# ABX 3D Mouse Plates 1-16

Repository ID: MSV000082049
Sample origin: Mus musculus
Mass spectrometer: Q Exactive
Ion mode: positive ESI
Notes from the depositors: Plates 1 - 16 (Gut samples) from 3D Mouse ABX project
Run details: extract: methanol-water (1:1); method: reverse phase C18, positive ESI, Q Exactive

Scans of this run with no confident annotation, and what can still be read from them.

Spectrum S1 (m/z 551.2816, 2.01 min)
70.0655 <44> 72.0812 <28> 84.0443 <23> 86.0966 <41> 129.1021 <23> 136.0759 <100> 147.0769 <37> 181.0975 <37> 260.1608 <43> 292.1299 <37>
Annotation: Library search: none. No confident formula. By mass alone: 147.0769 C5H11N2O3+, 136.0759 C8H10NO+, 86.0966 C5H12N+, 72.0812 C4H10N+, 70.0655 C4H8N+.

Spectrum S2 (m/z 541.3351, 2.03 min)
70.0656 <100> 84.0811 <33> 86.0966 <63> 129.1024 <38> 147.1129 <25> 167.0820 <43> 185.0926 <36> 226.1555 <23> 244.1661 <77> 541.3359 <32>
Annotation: Best ion formula, uncertain: C25H45N6O7+. Estimated probability 0.88.

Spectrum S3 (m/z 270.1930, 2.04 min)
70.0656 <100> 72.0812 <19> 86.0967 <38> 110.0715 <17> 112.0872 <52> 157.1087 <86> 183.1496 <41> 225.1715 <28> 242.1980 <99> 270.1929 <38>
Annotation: Best ion formula, uncertain: C12H24N5O2+. Likely class: Carboxylic acids and derivatives. Estimated probability 0.82.

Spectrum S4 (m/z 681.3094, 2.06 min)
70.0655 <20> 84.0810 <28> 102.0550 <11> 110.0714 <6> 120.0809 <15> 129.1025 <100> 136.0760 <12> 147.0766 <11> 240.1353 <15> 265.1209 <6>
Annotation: Likely formula C30H44N6O12 ([M+H]+, ion C30H45N6O12+). This scan alone may not settle the call. Estimated probability 0.85.

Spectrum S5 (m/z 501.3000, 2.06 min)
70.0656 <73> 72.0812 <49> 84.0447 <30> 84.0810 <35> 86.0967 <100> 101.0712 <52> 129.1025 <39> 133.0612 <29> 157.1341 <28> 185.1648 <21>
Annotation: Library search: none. No confident formula. By mass alone: 101.0712 C4H9N2O+, 86.0967 C5H12N+, 84.0810 C5H10N+, 72.0812 C4H10N+, 70.0656 C4H8N+.

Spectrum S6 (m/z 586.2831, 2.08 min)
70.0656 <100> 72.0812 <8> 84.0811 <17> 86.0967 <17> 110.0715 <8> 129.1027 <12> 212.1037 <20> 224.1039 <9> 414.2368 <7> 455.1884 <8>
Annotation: Best ion formula, uncertain: C24H40N7O10+. The call may need more than this one scan. Estimated probability 0.59.

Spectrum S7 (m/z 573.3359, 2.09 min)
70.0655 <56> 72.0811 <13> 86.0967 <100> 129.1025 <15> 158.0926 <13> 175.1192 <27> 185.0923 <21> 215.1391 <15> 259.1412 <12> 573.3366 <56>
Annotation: Best ion formula, uncertain: C24H45N8O8+. Estimated probability 0.64.

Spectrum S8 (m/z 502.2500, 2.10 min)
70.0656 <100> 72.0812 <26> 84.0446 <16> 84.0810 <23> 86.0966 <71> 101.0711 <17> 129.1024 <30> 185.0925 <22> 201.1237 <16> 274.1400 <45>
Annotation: Likely formula C21H35N5O9 ([M+H]+, ion C21H36N5O9+). This scan alone may not settle the call. Estimated probability 0.81.

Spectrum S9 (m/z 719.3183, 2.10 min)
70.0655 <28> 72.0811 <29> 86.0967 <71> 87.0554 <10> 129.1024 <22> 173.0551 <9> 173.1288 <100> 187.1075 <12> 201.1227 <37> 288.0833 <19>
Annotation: Best ion formula, uncertain: C28H47N8O14+. Estimated probability 0.69.

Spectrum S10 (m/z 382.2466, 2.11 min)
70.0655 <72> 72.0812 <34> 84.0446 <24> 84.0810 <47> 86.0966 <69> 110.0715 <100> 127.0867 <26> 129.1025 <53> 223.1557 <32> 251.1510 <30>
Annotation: Tentatively CCC(C)C(NC(=O)C(Cc1cnc[nH]1)NC(=O)C(N)CC(C)C)C(=O)O or a related isomer (C18H31N5O4, [M+H]+). Likely class: Polypeptides. Estimated probability 0.52.

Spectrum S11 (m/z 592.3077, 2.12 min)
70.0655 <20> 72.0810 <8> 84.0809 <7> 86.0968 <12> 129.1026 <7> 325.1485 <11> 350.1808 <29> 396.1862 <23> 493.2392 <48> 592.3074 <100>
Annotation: Best ion formula, uncertain: C25H43N7NaO8+. Estimated probability 0.59.

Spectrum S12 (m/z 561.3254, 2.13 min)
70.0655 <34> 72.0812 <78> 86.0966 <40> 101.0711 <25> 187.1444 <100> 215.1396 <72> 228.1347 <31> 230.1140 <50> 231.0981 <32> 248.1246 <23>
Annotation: Likely formula C24H44N6O9 ([M+H]+, ion C24H45N6O9+). Estimated probability 0.72.

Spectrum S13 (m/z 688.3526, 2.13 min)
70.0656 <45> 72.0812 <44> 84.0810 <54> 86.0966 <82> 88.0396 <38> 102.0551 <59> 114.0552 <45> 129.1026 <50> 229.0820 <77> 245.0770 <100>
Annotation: Best ion formula, uncertain: C29H50N7O12+. Estimated probability 0.62.

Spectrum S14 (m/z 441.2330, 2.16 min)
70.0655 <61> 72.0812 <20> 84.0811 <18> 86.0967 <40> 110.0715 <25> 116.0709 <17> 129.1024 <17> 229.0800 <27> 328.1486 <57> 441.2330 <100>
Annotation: Best ion formula, uncertain: C18H34N4NaO7+. Estimated probability 0.51.

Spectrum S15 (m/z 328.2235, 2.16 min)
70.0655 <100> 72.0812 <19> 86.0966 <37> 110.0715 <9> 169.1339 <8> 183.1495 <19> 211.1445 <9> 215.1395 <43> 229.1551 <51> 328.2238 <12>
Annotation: Tentatively Diprotin B, CC(C)CC(NC(=O)C1CCCN1C(=O)C(N)C(C)C)C(=O)O or a related isomer (C16H29N3O4, [M+H]+). Likely class: Carboxylic acids and derivatives. Estimated probability 0.52.
Ranked candidates for C16H29N3O4 [M+H]+: Diprotin B, CC(C)CC(NC(=O)C1CCCN1C(=O)C(N)C(C)C)C(=O)O, p=30%; CCC(C)C(NC(=O)C1CCCN1C(=O)C(N)C(C)C)C(=O)O, p=11%; something else, p=59%

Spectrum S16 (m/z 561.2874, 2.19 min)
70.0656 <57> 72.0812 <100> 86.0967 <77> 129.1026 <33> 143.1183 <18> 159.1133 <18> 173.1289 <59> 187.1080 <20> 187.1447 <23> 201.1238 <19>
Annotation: Best ion formula, uncertain: C23H41N6O10+. Another ion of the same compound would help confirm this. Estimated probability 0.71.

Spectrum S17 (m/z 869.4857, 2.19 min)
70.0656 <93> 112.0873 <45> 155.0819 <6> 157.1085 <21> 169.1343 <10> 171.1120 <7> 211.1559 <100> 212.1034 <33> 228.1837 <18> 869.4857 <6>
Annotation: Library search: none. No confident formula. By mass alone: 169.1343 C9H17N2O+, 157.1085 C6H13N4O+, 155.0819 C7H11N2O2+, 70.0656 C4H8N+.

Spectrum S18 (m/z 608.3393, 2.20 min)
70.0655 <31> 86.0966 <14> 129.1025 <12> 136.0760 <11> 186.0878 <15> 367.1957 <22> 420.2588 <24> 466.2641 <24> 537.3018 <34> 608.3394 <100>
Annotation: Best ion formula, uncertain: C26H47N7NaO8+. Estimated probability 0.71.

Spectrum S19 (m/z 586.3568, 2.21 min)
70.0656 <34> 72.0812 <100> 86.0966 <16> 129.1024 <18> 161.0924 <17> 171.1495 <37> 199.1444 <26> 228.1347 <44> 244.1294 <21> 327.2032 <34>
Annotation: Likely formula C26H47N7O8 ([M+H]+, ion C26H48N7O8+). Estimated probability 0.71.

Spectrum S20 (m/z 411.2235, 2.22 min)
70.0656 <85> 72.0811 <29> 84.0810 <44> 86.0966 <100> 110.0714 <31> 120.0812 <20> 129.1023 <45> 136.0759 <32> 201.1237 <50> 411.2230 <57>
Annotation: Best ion formula, uncertain: C19H31N4O6+. Possibly formed in the source. Estimated probability 0.90.

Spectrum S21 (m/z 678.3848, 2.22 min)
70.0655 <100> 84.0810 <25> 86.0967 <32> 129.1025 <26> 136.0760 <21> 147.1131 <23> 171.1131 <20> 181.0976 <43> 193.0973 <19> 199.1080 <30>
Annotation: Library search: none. No confident formula. By mass alone: 147.1131 C6H15N2O2+, 136.0760 C8H10NO+, 86.0967 C5H12N+, 84.0810 C5H10N+, 70.0655 C4H8N+.

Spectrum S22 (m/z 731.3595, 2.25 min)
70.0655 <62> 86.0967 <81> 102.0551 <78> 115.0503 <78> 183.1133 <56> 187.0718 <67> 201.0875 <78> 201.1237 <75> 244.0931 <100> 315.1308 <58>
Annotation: Likely formula C30H50N8O13 ([M+H]+, ion C30H51N8O13+). Likely class: Polypeptides. Estimated probability 0.84.

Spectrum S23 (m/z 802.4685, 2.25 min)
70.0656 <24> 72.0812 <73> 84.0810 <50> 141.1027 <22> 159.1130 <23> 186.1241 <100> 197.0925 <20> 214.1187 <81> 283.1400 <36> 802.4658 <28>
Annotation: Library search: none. No confident formula. By mass alone: 159.1130 C7H15N2O2+, 141.1027 C7H13N2O+, 84.0810 C5H10N+, 72.0812 C4H10N+, 70.0656 C4H8N+.

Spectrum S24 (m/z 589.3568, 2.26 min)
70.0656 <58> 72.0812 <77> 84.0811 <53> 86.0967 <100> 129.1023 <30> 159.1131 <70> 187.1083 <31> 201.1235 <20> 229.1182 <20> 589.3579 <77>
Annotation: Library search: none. No confident formula. By mass alone: 159.1131 C7H15N2O2+, 86.0967 C5H12N+, 84.0811 C5H10N+, 72.0812 C4H10N+, 70.0656 C4H8N+.

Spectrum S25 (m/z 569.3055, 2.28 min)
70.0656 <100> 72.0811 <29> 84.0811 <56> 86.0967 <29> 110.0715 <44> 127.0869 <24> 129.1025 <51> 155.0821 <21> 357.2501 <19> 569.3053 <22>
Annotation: Likely formula C24H40N8O8 ([M+H]+, ion C24H41N8O8+). Likely class: Polypeptides. This scan alone may not settle the call. Estimated probability 0.86.
Ranked candidates for C24H40N8O8 [M+H]+: CC(N)C(=O)N1CCCC1C(=O)N1CCCC1C(=O)NC(CCC(=O)O)C(=O)NC(CCCNC(=N)N)C(=O)O (in silico), p=14%; something else, p=86%

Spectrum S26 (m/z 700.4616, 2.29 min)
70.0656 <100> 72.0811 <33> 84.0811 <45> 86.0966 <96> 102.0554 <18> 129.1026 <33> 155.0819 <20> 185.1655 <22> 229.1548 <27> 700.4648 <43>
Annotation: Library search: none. No confident formula. By mass alone: 155.0819 C7H11N2O2+, 86.0966 C5H12N+, 84.0811 C5H10N+, 72.0811 C4H10N+, 70.0656 C4H8N+.

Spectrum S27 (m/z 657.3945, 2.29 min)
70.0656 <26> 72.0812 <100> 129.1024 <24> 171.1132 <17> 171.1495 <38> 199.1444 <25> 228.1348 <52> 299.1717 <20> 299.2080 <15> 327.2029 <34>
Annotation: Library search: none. No confident formula. By mass alone: 171.1495 C9H19N2O+, 171.1132 C8H15N2O2+, 72.0812 C4H10N+, 70.0656 C4H8N+.

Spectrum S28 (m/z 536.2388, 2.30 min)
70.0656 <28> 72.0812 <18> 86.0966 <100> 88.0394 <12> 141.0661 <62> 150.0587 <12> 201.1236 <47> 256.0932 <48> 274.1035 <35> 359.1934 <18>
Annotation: Likely formula C21H37N5O9S ([M+H]+, ion C21H38N5O9S+). Estimated probability 0.82.
Ranked candidates for C21H37N5O9S [M+H]+: CCC(C)C(NC(=O)C(CC(=O)O)NC(=O)C(NC(=O)CN)C(C)O)C(=O)NC(CCSC)C(=O)O (in silico), p=16%; something else, p=84%

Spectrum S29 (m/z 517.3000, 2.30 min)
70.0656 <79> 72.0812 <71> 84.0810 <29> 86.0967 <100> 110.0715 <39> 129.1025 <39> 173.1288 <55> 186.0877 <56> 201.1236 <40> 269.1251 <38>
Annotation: Likely formula C22H40N6O8 ([M+H]+, ion C22H41N6O8+). This scan alone may not settle the call. Estimated probability 0.85.

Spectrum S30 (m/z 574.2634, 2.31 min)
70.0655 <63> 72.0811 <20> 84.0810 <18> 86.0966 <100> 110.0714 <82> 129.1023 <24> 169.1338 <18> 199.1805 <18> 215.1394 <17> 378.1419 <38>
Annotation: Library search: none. No confident formula. By mass alone: 110.0714 C5H8N3+, 86.0966 C5H12N+, 84.0810 C5H10N+, 72.0811 C4H10N+, 70.0655 C4H8N+.

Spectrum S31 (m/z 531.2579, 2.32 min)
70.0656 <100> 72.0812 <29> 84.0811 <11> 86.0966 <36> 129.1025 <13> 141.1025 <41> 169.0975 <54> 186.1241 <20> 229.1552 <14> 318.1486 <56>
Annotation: Best ion formula, uncertain: C22H39N6O7S+. Estimated probability 0.70.
Ranked candidates for C22H38N6O7S [M+H]+: CSCCC(NC(=O)C(C)NC(=O)C1CCCN1C(=O)C(NC(=O)C(N)CC(N)=O)C(C)C)C(=O)O (in silico), p=17%; something else, p=83%

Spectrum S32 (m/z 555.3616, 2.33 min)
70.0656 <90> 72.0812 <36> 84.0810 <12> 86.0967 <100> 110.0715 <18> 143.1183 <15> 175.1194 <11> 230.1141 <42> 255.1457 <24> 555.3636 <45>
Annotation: Best ion formula, uncertain: C25H47N8O6+. Estimated probability 0.68.

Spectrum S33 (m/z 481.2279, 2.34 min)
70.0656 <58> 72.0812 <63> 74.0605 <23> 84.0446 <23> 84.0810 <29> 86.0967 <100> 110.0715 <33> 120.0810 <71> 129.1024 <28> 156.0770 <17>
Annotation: Best ion formula, uncertain: C22H33N4O8+. This scan alone may not settle the call. Estimated probability 0.84.

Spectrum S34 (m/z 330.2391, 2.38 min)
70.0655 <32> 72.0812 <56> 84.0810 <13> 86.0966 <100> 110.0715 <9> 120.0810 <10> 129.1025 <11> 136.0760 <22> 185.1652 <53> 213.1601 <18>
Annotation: Likely formula C16H31N3O4 ([M+H]+, ion C16H32N3O4+). Estimated probability 0.97.
Ranked candidates for C16H31N3O4 [M+H]+: Leu-Val-Val, CC(C)CC(N)C(=O)NC(C(=O)NC(C(=O)O)C(C)C)C(C)C, p=11%; Ile-Val-Val, CCC(C)C(N)C(=O)NC(C(=O)NC(C(=O)O)C(C)C)C(C)C, p=5%; Val-Ile-Val, CCC(C)C(NC(=O)C(N)C(C)C)C(=O)NC(C(=O)O)C(C)C, p=5%; Val-Leu-Val, CC(C)CC(NC(=O)C(N)C(C)C)C(=O)NC(C(=O)O)C(C)C, p=3%; something else, p=76%
